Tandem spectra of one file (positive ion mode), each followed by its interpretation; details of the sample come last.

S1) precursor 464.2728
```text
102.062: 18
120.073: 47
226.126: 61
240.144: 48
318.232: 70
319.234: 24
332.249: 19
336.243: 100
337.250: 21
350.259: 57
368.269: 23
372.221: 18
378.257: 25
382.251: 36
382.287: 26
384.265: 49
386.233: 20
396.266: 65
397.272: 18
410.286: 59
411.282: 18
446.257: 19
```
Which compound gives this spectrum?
Losses from the precursor: H2O to 446.257. No formula scored well. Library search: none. Observed at 4.0 min.

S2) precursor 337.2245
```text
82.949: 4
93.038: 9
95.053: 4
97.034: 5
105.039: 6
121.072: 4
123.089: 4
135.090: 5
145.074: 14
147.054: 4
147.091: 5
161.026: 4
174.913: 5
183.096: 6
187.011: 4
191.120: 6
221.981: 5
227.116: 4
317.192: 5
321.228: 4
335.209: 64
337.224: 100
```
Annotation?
Formula candidates: C17H29N4O3+ (score 0.15, explains 56%). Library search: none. Observed at 4.0 min.

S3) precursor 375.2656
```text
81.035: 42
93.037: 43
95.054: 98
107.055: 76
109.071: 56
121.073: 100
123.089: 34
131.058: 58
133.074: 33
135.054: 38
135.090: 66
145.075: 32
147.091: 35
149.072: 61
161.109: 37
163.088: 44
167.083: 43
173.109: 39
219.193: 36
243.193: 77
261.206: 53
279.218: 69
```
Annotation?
Best ion formula, uncertain: C22H35N2O3+. Observed at 4.0 min.
Annotated peaks: m/z 243.193 C14H27O3+; m/z 219.193 C12H27O3+; m/z 173.109 C11H13N2+; m/z 167.083 C8H11N2O2+; m/z 163.088 C9H11N2O+; m/z 161.109 C10H13N2+; m/z 149.072 C8H9N2O+; m/z 147.091 C9H11N2+; m/z 145.075 C9H9N2+; m/z 135.090 C8H11N2+; m/z 135.054 C7H7N2O+; m/z 81.035 C5H5O+

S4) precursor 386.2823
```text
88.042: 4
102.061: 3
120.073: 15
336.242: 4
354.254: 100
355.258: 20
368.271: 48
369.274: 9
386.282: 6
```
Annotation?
Losses from the precursor: H2O to 368.271, CH4O to 354.254. Formula candidates: C23H36N3O2+ (score 0.79, explains 72%). Top candidate: [M+H]+ of C23H35N3O2. If C23H36N3O2+: main product ions: 368.271 C23H34N3O+, 354.254 C22H32N3O+, 336.242 C22H30N3+. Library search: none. Observed at 4.1 min.

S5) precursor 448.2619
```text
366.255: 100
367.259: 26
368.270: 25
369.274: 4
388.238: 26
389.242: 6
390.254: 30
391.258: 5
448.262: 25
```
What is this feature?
Losses from the precursor: C2H4O2 to 388.238. Formula candidates: C27H34N3O3+ (score 0.23, explains 95%). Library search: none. Observed at 4.1 min.

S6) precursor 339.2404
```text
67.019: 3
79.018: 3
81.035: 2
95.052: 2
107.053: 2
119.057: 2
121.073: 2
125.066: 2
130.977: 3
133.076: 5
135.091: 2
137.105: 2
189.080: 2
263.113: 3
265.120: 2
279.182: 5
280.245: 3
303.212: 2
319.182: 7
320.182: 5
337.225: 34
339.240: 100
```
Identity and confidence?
Low-mass fragments fit 81.035 C5H5O+, 67.019 C4H3O+. Formula candidates: C17H31N4O3+ (score 0.17, explains 55%). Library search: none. Observed at 4.1 min.

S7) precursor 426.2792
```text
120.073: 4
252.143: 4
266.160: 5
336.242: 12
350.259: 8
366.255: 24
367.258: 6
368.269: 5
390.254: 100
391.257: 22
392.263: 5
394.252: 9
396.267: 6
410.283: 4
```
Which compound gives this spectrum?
Losses from the precursor: 2 H2O to 390.254, C2H4O2 to 366.255. No formula scored well. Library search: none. Observed at 4.1 min.

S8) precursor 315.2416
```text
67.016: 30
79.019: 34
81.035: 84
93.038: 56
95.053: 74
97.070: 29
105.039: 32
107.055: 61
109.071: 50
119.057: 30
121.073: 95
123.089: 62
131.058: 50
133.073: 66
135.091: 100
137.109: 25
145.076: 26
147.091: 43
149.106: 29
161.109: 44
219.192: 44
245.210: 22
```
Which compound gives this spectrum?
Low-mass fragments fit 137.109 C8H13N2+. No formula scored well. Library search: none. Observed at 4.2 min.

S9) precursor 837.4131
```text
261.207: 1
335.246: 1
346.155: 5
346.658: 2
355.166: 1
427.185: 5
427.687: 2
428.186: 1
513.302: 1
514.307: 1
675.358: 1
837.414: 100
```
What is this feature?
Losses from the precursor: C6H10O5 to 675.358, C12H20O10 to 513.302. No formula scored well. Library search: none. Observed at 4.2 min.

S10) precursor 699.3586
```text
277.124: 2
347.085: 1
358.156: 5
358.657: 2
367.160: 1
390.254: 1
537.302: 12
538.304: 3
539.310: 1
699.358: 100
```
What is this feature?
Best ion formula, uncertain: C33H56NaO14+. Observed at 4.4 min.
Annotated peaks: m/z 699.358 C33H56NaO14+ (precursor); m/z 537.302 C27H46NaO9+

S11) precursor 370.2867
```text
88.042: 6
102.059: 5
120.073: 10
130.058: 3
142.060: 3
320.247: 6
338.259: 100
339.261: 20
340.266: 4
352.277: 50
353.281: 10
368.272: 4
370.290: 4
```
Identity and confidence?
Best ion formula, uncertain: C23H36N3O+. This ion alone may not settle the call. Observed at 4.5 min.
Annotated peaks: m/z 352.277 C23H34N3+ loss of H2O; m/z 338.259 C22H32N3+ loss of CH4O

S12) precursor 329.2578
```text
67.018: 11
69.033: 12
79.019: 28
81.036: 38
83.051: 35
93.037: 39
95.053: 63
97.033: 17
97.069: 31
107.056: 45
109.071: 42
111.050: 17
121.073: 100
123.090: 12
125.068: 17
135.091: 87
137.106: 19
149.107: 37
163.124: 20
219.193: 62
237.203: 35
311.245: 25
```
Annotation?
Best ion formula, uncertain: C21H33N2O+. Some main peaks are unassigned, so the spectrum may be mixed. Observed at 4.5 min.

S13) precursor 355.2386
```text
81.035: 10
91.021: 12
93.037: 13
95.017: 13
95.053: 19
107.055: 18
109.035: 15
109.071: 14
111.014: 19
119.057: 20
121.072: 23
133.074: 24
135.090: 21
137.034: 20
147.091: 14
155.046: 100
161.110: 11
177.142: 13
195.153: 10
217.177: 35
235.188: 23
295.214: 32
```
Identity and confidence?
Losses from the precursor: C2H4O2 to 295.214. Low-mass fragments fit 81.035 C5H5O+. No formula scored well. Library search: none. Observed at 4.7 min.

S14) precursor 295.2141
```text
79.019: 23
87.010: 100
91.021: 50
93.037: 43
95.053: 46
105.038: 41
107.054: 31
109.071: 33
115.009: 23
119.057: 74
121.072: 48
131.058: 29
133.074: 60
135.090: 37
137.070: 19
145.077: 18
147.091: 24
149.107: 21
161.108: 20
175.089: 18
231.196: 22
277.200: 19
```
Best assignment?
Losses from the precursor: CH2O2 + H2O to 231.196. Formula candidates: C15H27N4O2+ (score 0.20, explains 64%). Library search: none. Observed at 4.7 min.

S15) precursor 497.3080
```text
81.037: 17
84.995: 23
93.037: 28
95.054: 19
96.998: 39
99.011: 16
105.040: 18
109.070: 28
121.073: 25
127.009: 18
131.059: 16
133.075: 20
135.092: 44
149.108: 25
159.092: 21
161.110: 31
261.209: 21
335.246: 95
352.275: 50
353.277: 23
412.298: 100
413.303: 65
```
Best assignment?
No formula scored well. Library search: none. Observed at 4.8 min.

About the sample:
Organism: Cyanobacteria
Mass spectrometer: maXis
Run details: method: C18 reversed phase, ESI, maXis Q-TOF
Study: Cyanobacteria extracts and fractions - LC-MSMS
